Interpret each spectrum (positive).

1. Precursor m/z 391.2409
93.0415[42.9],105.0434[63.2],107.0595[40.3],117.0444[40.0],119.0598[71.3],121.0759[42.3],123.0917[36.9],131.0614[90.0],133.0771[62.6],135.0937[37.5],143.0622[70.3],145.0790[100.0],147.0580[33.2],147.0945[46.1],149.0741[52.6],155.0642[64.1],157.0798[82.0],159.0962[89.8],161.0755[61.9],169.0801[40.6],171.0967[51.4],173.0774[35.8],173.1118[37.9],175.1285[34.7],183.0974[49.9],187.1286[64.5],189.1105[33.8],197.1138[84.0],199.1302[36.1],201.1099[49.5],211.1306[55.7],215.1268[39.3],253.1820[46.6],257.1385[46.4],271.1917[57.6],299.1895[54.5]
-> Small ions: 123.0917 C7H11N2+, 121.0759 C7H9N2+, 117.0444 C7H5N2+. Retention time: 382 s.

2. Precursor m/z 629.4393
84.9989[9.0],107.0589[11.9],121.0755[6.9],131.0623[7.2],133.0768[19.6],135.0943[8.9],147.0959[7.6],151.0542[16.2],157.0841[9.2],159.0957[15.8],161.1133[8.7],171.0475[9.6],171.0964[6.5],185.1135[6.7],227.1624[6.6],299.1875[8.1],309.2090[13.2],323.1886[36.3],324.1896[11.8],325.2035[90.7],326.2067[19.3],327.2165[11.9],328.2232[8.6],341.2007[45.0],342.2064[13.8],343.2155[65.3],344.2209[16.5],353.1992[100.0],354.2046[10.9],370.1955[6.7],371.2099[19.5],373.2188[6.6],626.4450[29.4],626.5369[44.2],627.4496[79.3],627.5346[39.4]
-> Small ions: 121.0755 C7H9N2+. Retention time: 572 s.

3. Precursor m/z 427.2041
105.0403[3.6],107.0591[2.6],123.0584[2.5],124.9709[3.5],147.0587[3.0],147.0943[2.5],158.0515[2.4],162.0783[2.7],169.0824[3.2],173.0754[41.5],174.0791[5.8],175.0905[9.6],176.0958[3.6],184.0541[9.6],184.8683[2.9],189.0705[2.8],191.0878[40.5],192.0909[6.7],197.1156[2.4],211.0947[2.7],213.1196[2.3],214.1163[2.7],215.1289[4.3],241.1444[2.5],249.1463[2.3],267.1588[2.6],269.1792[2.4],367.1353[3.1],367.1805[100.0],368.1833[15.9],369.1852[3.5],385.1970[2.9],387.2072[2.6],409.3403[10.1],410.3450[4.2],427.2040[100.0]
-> Tentative composition C24H28FN2O4+. This scan alone may not settle the call. Retention time: 502 s.
Peaks: 173.0754 C12H10F+ | 367.1805 C22H24FN2O2+ (C2H4O2 lost) | 427.2040 C24H28FN2O4+ (precursor)

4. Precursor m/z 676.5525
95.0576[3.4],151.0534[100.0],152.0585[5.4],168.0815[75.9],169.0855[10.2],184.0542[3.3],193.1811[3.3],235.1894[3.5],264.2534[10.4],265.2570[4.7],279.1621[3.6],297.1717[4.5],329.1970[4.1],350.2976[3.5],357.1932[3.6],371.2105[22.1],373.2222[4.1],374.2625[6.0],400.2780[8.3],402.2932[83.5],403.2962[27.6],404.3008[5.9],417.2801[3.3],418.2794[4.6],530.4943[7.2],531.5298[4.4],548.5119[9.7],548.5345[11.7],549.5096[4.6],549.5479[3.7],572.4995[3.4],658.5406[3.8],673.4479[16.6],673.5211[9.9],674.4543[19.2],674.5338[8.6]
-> Tentative composition C41H74NO6+. Retention time: 557 s.

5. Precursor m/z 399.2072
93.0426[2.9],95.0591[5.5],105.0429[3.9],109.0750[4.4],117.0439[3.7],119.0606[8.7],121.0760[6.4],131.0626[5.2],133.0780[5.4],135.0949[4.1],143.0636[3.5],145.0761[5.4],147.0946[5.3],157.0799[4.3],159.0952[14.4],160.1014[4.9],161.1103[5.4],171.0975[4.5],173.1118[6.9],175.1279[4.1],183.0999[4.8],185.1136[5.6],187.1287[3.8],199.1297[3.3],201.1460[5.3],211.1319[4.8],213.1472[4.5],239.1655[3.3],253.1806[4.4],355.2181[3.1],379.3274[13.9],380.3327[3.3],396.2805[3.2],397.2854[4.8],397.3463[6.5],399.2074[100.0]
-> Small ions: 145.0761 C9H9N2+, 121.0760 C7H9N2+, 119.0606 C7H7N2+. Retention time: 372 s.

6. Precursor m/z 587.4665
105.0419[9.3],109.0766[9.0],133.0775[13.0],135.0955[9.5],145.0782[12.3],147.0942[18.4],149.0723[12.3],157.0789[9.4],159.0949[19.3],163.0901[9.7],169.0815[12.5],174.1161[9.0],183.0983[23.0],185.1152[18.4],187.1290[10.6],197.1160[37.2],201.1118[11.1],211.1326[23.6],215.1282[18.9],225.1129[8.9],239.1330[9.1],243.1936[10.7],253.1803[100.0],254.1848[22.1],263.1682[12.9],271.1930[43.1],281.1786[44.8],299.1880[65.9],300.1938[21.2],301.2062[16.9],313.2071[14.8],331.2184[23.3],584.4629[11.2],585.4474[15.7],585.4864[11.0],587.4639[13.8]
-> Small ions: 109.0766 C6H9N2+. Retention time: 637 s.

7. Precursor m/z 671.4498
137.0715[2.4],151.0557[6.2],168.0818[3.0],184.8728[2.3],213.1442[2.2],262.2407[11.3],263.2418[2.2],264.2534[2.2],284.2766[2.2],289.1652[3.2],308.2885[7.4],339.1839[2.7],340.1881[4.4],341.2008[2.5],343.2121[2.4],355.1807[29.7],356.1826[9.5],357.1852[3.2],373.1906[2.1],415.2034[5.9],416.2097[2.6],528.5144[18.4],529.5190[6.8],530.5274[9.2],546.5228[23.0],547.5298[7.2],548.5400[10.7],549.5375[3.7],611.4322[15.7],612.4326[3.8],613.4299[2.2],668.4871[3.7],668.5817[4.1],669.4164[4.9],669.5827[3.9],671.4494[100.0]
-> No annotation. Retention time: 518 s.

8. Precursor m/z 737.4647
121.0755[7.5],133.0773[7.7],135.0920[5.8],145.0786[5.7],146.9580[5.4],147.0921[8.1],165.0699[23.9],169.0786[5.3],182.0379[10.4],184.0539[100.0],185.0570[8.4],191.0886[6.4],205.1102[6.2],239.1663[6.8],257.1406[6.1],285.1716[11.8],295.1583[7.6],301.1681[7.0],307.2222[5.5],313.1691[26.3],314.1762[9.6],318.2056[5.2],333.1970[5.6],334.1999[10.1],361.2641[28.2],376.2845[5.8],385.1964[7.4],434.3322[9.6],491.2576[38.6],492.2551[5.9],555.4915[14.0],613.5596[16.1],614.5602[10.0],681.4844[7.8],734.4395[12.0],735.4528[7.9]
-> Small ions: 147.0921 C9H11N2+, 135.0920 C8H11N2+, 121.0755 C7H9N2+. Retention time: 501 s.

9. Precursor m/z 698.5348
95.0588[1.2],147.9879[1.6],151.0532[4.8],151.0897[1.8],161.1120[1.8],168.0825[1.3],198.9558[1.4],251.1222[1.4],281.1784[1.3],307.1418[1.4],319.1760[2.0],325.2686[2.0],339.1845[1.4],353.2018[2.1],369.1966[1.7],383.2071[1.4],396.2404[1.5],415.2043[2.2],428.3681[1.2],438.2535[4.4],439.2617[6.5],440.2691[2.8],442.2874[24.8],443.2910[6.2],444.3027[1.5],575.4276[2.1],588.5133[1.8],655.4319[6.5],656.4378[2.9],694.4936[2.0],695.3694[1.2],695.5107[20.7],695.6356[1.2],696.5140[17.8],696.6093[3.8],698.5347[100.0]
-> Tentative composition C41H73NNaO6+. Another ion of the same compound would help confirm this. Retention time: 557 s.

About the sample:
Sample origin: Sarcophyton glaucum
Acquired on: maXis
Study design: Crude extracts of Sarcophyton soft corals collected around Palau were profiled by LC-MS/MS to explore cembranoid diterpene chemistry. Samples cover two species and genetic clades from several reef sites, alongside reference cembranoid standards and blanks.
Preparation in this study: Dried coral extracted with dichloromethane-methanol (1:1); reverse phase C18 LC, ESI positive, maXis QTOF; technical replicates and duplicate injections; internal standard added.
Strain: S. glaucum clade F
Setting: Peleliu
Material: soft coral crude extract
Latitude and longitude as deposited: 6.98 N, 134.22 E
Extract: dichloromethane-methanol (1:1)
Method: C18 reverse phase, ESI positive, maXis
Data set: Sarcophyton coral samples from Palau
